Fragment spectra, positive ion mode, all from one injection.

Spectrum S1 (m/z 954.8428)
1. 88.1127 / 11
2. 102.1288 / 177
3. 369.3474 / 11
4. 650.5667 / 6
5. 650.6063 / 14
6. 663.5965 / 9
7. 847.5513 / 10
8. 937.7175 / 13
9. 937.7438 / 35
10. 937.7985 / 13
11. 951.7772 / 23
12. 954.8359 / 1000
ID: Low-mass fragments fit 102.1288 C6H16N+, 88.1127 C5H14N+. Elutes at 10.1 min.

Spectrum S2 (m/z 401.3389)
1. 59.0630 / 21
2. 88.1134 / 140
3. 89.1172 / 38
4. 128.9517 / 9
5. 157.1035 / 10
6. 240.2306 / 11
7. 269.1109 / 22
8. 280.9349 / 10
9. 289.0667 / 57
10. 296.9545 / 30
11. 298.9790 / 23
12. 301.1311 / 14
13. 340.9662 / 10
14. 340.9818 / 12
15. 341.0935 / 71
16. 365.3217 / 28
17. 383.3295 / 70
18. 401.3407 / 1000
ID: Best ion formula, uncertain: C27H45O2+. This scan alone may not settle the call. Elutes at 15.0 min.

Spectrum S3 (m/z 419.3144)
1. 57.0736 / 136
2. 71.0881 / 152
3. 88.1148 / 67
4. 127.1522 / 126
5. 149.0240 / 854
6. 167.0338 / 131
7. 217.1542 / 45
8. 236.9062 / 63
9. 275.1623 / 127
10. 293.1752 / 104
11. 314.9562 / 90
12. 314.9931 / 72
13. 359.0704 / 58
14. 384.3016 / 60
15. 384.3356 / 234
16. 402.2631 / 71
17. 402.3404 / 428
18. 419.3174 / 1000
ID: The ion is C26H43O4+. This scan alone may not settle the call. Elutes at 11.8 min.

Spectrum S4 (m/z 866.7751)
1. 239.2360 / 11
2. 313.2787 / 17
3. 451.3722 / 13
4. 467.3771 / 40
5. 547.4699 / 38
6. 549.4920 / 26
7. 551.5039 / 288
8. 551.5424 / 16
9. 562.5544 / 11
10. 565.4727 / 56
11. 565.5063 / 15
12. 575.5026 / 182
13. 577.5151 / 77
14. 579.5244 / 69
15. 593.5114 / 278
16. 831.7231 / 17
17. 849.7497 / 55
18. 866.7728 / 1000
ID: Precursor loses NH3 to 849.7497. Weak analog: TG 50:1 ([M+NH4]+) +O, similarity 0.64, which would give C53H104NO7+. Elutes at 9.9 min.

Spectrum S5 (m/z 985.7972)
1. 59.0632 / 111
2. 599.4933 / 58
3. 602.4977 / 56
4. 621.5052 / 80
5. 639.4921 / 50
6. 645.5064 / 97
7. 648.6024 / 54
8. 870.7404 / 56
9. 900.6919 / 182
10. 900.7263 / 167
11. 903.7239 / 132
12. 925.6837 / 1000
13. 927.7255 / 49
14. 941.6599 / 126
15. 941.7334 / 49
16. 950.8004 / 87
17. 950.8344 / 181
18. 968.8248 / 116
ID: Best ion formula, uncertain: C63H105N2O6+. Another ion of the same compound would help confirm this. Elutes at 10.0 min.

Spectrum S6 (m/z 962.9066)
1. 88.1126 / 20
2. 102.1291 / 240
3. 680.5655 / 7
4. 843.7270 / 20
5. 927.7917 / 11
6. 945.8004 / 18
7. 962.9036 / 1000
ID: Low-mass fragments fit 102.1291 C6H16N+, 88.1126 C5H14N+. Elutes at 10.9 min.

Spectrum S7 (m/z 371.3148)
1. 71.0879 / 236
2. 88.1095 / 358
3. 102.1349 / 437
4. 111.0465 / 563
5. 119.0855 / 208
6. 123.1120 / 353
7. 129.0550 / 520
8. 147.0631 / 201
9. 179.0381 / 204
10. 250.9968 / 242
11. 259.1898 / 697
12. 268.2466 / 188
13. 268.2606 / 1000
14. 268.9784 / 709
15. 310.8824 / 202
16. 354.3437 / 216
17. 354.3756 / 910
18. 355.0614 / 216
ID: Low-mass fragments fit 119.0855 C9H11+. Elutes at 11.6 min.

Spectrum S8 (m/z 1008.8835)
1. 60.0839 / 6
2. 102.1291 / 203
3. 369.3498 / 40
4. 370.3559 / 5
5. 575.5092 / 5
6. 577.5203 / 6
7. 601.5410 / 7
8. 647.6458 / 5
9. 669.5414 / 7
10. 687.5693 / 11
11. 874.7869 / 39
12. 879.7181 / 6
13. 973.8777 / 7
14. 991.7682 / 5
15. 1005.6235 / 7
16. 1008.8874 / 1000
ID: Best ion formula, uncertain: C65H116NO6+. The selected precursor is its M+2 isotope peak. (p = 0.81). Elutes at 10.4 min.

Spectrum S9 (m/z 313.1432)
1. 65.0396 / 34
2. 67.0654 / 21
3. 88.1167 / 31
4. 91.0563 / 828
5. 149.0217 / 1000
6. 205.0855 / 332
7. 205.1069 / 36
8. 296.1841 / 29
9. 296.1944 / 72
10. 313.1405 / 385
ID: The ion is C19H21O4+. This scan alone may not settle the call. Much of the strong signal is not assigned to this ion. Elutes at 11.2 min.

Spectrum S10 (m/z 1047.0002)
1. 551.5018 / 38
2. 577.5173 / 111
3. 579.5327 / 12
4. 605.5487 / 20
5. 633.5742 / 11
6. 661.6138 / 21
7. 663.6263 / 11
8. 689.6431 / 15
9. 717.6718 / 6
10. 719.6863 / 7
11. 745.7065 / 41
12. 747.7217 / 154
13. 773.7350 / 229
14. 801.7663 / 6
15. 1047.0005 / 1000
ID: Ion C67H132NO6+, likely [M+NH4]+ of C67H128O6; structure open. (p = 0.80). Elutes at 12.7 min.
Peaks:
  577.5173: C37H69O4+
  579.5327: C37H71O4+
  605.5487: C39H73O4+
  661.6138: C43H81O4+
  663.6263: C43H83O4+
  689.6431: C45H85O4+
  745.7065: C49H93O4+
  747.7217: C49H95O4+
  773.7350: C51H97O4+
  1047.0005: precursor

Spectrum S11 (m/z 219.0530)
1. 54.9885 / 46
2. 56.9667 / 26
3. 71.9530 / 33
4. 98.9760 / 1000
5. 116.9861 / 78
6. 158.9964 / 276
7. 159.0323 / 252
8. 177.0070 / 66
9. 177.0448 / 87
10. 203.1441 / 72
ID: Likely metal adduct ion. (p = 0.60). Elutes at 11.8 min.

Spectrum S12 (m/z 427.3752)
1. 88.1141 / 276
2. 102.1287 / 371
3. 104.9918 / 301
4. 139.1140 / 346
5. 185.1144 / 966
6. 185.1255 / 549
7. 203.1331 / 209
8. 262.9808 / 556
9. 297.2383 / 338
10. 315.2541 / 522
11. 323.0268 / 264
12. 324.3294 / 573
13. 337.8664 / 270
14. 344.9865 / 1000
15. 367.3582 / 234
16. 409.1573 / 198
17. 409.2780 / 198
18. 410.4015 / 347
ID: The ion is C26H51O4+. This scan alone may not settle the call. Elutes at 11.7 min.

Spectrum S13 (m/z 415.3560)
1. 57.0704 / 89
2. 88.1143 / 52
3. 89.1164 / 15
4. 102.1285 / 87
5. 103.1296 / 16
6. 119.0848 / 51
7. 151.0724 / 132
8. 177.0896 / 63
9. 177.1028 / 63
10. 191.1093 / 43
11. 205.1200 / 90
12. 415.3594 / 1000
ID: The ion is C28H47O2+. This scan alone may not settle the call. Elutes at 11.1 min.

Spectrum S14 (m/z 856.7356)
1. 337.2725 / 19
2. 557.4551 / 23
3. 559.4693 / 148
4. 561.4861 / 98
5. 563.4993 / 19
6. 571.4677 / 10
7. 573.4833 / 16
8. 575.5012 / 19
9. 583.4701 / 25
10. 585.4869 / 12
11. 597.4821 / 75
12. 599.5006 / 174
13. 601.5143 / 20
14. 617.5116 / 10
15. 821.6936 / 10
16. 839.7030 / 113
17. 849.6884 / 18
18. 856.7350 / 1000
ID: Best ion formula, uncertain: C54H98NO6+. This scan alone may not settle the call. Elutes at 10.0 min.

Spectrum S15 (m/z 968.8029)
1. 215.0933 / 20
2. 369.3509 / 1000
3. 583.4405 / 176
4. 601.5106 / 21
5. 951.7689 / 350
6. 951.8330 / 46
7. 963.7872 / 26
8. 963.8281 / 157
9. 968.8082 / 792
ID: Best ion formula, uncertain: C64H106NO5+. (p = 0.56). Elutes at 11.2 min.
Peaks:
  369.3509: C27H45+
  968.8082: precursor

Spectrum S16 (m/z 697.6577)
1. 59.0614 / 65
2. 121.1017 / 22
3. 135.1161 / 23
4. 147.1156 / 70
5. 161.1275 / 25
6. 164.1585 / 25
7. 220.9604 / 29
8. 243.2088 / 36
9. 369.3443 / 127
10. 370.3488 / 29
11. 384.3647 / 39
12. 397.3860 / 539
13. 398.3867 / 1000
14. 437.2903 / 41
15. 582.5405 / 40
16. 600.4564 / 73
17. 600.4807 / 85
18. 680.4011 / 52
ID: Likely inorganic or metal-containing ion. This scan alone may not settle the call. (p = 0.71). Elutes at 11.2 min.

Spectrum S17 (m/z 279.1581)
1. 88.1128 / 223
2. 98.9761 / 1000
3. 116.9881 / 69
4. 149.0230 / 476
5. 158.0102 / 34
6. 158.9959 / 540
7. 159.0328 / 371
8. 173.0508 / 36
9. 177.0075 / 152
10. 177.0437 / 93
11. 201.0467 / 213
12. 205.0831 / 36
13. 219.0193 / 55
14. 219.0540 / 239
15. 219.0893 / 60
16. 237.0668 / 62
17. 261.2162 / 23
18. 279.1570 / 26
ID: Reads as calcium adduct ion (CaC10H27N2O4+). (p = 0.73). Elutes at 11.4 min.

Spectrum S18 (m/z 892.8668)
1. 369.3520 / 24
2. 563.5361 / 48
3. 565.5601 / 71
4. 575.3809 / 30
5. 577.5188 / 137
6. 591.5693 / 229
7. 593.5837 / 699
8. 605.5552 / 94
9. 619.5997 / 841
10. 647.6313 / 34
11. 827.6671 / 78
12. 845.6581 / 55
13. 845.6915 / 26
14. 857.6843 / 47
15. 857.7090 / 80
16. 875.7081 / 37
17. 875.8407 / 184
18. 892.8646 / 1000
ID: Best ion formula, uncertain: C57H114NO5+. Elutes at 11.5 min.
Peaks:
  565.5601: C37H73O3+
  591.5693: C39H75O3+
  619.5997: C41H79O3+
  647.6313: C43H83O3+
  875.8407: C57H111O5+ (loss of NH3)
  892.8646: precursor

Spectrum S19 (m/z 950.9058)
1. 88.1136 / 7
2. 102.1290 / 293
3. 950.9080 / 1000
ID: Best ion formula, uncertain: C60H120NO6+. (p = 0.73). Elutes at 11.0 min.

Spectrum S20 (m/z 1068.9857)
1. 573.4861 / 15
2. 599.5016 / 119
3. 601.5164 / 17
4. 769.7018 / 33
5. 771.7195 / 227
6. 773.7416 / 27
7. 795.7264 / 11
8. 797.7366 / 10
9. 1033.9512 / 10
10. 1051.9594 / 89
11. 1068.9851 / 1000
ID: Ion C69H130NO6+, likely [M+NH4]+ of C69H126O6; structure open. Likely class: Glycerolipids. (p = 0.85). Elutes at 12.1 min.
Peaks:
  599.5016: C39H67O4+
  601.5164: C39H69O4+
  769.7018: C50H91NO4+•
  771.7195: C51H95O4+
  773.7416: C51H97O4+
  795.7264: C53H95O4+
  797.7366: C53H97O4+
  1033.9512: C69H125O5+ (loss of H2O + NH3)
  1051.9594: C69H127O6+ (loss of NH3)
  1068.9851: precursor

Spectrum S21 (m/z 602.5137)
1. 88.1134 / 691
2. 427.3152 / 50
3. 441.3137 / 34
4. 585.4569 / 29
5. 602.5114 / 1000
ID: Best ion formula, uncertain: C38H68NO4+. This scan alone may not settle the call. (p = 0.86). Elutes at 11.2 min.
Peaks:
  88.1134: C5H14N+
  602.5114: precursor
Ranked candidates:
  CCCCCNC(=O)CCCCCCCCCCCCCOC1CC2(C)C(O)CCC2C2CCC3CC(=O)CCC3(C)C12 as [M+H]+ 0.11
  CCCCCCCCCCCCCCCCCCCCCCCCCCCCCc1cc(=O)c2c(O)cc(O)cc2o1 as [M+NH4]+ 0.08
  something else 0.81

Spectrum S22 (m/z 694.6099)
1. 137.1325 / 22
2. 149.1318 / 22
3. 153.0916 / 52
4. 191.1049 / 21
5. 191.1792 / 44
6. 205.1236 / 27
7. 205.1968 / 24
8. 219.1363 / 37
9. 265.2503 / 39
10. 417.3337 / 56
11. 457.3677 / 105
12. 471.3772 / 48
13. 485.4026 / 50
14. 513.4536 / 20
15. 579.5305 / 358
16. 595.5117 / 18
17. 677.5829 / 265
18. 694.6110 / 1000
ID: Low-mass fragments fit 137.1325 C10H17+. Ranked ion formulas (unconfirmed): C41H80N3O5+ (92% of fragment height). Elutes at 10.2 min.

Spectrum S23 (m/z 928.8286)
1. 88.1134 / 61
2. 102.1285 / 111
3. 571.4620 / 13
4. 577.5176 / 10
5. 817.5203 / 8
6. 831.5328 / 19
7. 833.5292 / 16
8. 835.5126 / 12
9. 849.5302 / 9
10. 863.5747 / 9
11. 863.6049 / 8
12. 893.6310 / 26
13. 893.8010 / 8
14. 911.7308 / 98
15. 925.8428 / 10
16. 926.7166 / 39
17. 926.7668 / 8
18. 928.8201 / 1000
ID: Low-mass fragments fit 102.1285 C6H16N+, 88.1134 C5H14N+. Elutes at 10.1 min.

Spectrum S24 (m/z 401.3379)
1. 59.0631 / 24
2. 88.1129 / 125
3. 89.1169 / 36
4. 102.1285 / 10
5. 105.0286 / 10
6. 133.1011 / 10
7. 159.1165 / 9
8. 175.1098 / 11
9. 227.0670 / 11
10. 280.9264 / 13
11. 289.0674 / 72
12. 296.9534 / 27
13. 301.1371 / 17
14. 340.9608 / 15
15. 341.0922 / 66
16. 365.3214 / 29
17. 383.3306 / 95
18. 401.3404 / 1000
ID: Precursor loses H2O to 383.3306. Low-mass fragments fit 133.1011 C10H13+, 102.1285 C6H16N+, 88.1129 C5H14N+. Elutes at 14.2 min.

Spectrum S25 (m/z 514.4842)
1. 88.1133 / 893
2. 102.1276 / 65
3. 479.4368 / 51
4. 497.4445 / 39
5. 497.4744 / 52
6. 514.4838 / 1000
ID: Low-mass fragments fit 102.1276 C6H16N+, 88.1133 C5H14N+. Ranked ion formulas (unconfirmed): C31H64NO4+ (83% of fragment height). Elutes at 12.7 min.

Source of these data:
Source: Rattus norvegicus
Method: reversed phase LC-QTOF
Material: plasma
Treatment: caloric restriction 40%
Feeding state: Fed
Genotype: high capacity runner
Time: 52 weeks of diet
Data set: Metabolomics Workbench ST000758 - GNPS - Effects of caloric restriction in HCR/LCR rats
